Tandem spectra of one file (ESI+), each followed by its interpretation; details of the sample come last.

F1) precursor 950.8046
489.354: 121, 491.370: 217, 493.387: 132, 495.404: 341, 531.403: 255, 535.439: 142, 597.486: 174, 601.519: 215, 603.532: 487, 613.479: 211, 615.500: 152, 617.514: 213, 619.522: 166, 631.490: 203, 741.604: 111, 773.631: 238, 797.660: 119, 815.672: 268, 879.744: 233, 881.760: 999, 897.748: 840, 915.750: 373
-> Ion formula probably C57H108NO9+. (p = 0.61). RT 8.1 min.
Peak assignments: 535.439 C33H59O5+; 601.519 C39H69O4+; 603.532 C39H71O4+; 617.514 C39H69O5+; 619.522 C35H71O8+; 797.660 C47H89O9+ (loss of C10H19N); 879.744 C57H99O6+ (loss of H9NO3); 897.748 C57H101O7+ (loss of 2 H2O + NH3)

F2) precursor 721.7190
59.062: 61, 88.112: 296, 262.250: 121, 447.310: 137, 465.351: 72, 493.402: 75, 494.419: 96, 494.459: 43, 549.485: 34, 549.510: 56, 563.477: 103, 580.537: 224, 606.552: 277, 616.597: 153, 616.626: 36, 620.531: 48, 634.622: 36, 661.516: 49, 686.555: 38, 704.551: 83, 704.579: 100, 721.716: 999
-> Small ions: 88.112 C5H14N+, 59.062 C2H7N2+. No formula scored well. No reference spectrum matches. RT 8.2 min.

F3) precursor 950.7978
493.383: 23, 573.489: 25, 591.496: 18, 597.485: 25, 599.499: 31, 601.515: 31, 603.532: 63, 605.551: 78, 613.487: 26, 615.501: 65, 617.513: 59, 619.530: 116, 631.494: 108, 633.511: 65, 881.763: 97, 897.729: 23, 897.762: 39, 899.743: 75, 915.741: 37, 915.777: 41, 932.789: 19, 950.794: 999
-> Ion formula probably C57H108NO9+. Another ion of the same compound would help confirm this. (p = 0.62). RT 8.5 min.
Peak assignments: 493.383 C37H49+; 573.489 C37H65O4+; 591.496 C37H67O5+; 601.515 C39H69O4+; 603.532 C39H71O4+; 605.551 C39H73O4+; 617.513 C39H69O5+; 619.530 C39H71O5+; 633.511 C39H69O6+; 932.789 C57H106NO8+ (loss of H2O); 950.794 C57H108NO9+ precursor

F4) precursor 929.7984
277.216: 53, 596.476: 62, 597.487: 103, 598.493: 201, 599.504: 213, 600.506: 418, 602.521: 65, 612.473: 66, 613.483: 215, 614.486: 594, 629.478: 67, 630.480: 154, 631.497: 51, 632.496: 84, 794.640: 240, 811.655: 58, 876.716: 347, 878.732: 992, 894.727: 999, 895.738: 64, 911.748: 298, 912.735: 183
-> Ion formula probably C57H105N2O7+. Another ion of the same compound would help confirm this. (p = 0.67). RT 8.5 min.
Peak assignments: 277.216 C18H29O2+; 629.478 C39H65O6+; 630.480 C38H64NO6+; 631.497 C39H67O6+

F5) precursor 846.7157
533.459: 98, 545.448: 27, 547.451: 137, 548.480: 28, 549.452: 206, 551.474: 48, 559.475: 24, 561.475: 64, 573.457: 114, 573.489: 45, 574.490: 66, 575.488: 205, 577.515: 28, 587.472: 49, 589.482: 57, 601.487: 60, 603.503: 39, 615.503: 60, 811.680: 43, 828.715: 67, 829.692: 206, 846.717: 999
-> Ion formula probably C52H96NO7+. (p = 0.73). RT 8.7 min.
Peak assignments: 533.459 C34H61O4+; 549.452 C34H61O5+; 559.475 C36H63O4+; 561.475 C32H65O7+; 573.457 C36H61O5+; 573.489 C37H65O4+; 575.488 C33H67O7+; 577.515 C37H69O4+; 587.472 C37H63O5+; 589.482 C37H65O5+; 601.487 C38H65O5+; 603.503 C38H67O5+; 615.503 C39H67O5+; 811.680 C52H91O6+ (loss of H2O + NH3); 828.715 C52H94NO6+ (loss of H2O); 829.692 C52H93O7+ (loss of NH3); 846.717 C52H96NO7+ precursor

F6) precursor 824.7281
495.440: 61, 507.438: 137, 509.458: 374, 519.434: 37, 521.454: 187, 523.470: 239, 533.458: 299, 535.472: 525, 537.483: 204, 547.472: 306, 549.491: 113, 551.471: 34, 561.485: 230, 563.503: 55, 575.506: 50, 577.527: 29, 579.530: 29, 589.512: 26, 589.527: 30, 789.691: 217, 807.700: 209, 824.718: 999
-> Losses from the precursor: NH3 to 807.700, H2O + NH3 to 789.691. No formula scored well. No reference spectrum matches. RT 8.7 min.

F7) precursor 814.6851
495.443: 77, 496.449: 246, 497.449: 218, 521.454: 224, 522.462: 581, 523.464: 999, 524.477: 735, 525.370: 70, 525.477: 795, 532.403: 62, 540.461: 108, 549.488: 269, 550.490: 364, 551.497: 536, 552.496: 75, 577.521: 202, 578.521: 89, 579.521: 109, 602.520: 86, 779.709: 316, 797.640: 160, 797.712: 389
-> Ion formula probably C49H93NNaO6+. Another ion of the same compound would help confirm this. (p = 0.67). RT 8.8 min.
Peak assignments: 496.449 C32H59NNaO+; 522.462 C34H61NNaO+; 524.477 C34H63NNaO+; 532.403 C30H55NNaO5+; 551.497 C33H68NaO4+; 578.521 C36H68NO4+; 602.520 C38H68NO4+

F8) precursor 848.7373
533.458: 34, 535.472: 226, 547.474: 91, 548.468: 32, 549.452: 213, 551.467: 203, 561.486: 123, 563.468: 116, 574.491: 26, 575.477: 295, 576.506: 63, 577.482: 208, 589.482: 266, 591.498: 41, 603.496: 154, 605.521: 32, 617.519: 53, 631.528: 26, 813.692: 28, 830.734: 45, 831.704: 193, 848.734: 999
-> Ion formula probably C50H99NNaO7+. Another ion of the same compound would help confirm this. (p = 0.76). RT 8.9 min.
Peak assignments: 533.458 C32H62NaO4+; 547.474 C33H64NaO4+; 548.468 C32H63NNaO4+; 549.452 C32H62NaO5+; 561.486 C34H66NaO4+; 563.468 C33H64NaO5+; 577.482 C34H66NaO5+; 589.482 C35H66NaO5+; 591.498 C35H68NaO5+; 603.496 C36H68NaO5+; 617.519 C37H70NaO5+; 631.528 C38H72NaO5+; 831.704 C50H96NaO7+ (loss of NH3); 848.734 C50H99NNaO7+ precursor

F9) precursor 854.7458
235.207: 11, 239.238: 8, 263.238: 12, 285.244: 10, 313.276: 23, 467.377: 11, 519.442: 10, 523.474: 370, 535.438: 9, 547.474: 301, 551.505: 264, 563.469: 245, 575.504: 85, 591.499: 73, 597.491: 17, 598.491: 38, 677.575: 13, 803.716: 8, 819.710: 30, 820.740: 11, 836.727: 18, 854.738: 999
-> Ion formula probably C51H100NO8+. RT 8.9 min.

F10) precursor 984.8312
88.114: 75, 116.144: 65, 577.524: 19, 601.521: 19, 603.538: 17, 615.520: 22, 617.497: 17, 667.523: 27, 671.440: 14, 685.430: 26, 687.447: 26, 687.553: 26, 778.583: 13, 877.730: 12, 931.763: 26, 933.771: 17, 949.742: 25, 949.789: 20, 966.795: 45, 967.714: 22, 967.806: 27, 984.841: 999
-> Losses from the precursor: NH3 to 967.806. Small ions: 116.144 C7H18N+. No formula scored well. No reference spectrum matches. RT 9.0 min.

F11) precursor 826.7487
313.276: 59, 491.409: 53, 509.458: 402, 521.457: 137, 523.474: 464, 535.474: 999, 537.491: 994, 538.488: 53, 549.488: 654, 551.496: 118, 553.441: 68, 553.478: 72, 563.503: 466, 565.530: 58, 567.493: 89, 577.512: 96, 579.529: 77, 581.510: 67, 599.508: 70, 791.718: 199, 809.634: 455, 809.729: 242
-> The ion is C50H100NO7+. RT 9.0 min.

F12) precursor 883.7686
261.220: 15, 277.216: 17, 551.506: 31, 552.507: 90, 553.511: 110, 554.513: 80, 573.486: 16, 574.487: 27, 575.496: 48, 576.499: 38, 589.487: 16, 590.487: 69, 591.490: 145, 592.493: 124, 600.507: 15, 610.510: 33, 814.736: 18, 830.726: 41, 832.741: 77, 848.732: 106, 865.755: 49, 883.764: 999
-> Losses from the precursor: H2O to 865.755, H2O + NH3 to 848.732. No formula scored well. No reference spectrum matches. RT 9.0 min.

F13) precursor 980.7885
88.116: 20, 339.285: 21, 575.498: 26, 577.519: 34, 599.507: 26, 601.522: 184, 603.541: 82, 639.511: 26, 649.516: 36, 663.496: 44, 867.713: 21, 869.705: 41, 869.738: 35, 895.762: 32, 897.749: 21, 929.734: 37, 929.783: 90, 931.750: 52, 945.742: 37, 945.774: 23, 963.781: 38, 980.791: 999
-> No formula scored well. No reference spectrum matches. RT 9.0 min.

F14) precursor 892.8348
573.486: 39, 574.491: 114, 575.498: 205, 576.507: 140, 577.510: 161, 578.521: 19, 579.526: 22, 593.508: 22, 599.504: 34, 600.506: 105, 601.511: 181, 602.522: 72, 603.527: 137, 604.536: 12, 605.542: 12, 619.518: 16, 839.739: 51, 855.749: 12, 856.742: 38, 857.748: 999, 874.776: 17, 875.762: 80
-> Ion formula probably C56H110NO6+. This scan alone may not settle the call. Much of the strong signal is not assigned to this ion. RT 9.0 min.

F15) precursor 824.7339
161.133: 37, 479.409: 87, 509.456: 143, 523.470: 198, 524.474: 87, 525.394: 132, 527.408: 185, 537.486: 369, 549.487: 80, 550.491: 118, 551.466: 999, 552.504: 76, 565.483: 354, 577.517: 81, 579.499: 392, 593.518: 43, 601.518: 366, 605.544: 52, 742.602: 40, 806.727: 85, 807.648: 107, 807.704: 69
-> Ion formula probably C50H98NO7+. RT 9.2 min.
Peak assignments: 479.409 C30H55O4+; 509.456 C32H61O4+; 523.470 C33H63O4+; 537.486 C34H65O4+; 549.487 C35H65O4+; 551.466 C34H63O5+; 552.504 C34H66NO4+; 565.483 C35H65O5+; 577.517 C37H69O4+; 579.499 C36H67O5+; 593.518 C37H69O5+; 806.727 C50H96NO6+ (loss of H2O); 807.704 C50H95O7+ (loss of NH3)

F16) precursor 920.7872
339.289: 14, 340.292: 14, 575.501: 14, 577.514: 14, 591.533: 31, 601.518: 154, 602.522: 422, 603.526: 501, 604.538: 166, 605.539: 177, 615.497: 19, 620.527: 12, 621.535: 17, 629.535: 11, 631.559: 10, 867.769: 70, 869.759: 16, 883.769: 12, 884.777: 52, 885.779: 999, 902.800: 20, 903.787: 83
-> No formula scored well. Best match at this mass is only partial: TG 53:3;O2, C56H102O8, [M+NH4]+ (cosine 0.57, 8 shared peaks). RT 9.3 min.

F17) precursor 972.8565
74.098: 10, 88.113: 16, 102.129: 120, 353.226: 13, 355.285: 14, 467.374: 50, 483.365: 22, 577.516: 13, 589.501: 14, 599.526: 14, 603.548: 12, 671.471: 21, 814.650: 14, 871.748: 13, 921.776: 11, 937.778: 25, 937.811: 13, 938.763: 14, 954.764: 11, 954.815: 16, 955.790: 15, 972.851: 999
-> Small ions: 102.129 C6H16N+, 88.113 C5H14N+, 74.098 C4H12N+. No formula scored well. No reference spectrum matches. RT 9.3 min.

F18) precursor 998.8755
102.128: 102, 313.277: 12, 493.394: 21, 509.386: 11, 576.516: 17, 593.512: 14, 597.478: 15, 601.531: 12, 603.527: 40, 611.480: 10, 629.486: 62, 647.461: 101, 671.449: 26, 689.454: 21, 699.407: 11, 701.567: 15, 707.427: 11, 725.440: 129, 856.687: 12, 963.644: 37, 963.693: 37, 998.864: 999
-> Small ions: 102.128 C6H16N+. No formula scored well. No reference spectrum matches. RT 9.3 min.

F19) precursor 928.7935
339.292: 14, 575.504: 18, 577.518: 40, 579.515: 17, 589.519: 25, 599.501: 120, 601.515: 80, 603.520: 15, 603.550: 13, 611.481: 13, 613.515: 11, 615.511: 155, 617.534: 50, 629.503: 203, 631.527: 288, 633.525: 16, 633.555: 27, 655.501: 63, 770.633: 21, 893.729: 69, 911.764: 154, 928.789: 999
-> Ion formula probably C56H107NNaO7+. Another ion of the same compound would help confirm this. (p = 0.84). RT 9.4 min.
Peak assignments: 339.292 C21H39O3+; 579.515 C38H68NaO2+; 599.501 C37H68NaO4+; 603.550 C36H75O6+; 611.481 C34H68NaO7+; 617.534 C36H73O7+; 770.633 C46H85NNaO6+ (loss of C10H22O); 911.764 C56H104NaO7+ (loss of NH3); 928.789 C56H107NNaO7+ precursor

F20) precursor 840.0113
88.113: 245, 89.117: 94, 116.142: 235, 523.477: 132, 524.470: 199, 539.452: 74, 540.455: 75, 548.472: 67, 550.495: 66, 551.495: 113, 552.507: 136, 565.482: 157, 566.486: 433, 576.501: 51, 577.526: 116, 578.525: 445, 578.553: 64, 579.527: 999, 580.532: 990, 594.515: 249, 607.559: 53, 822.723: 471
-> Small ions: 116.142 C7H18N+, 88.113 C5H14N+. No formula scored well. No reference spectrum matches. RT 9.6 min.

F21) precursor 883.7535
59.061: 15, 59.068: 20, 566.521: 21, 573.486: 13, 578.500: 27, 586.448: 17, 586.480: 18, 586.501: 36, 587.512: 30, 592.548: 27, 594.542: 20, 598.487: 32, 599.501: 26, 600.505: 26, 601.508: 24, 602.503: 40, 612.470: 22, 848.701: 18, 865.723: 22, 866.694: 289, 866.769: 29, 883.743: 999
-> Ion formula probably C55H99N2O6+. Another ion of the same compound would help confirm this. RT 9.6 min.

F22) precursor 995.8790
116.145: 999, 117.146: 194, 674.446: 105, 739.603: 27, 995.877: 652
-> Ion formula probably C64H116NO6+. What was isolated is the M+1 isotope of that ion. (p = 0.73). RT 10.0 min.

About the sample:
Organism or sample type: Homo sapiens
Method: positive ion mode
Treatment: vehicle control (untreated)
Material: white adipose tissue
Dataset: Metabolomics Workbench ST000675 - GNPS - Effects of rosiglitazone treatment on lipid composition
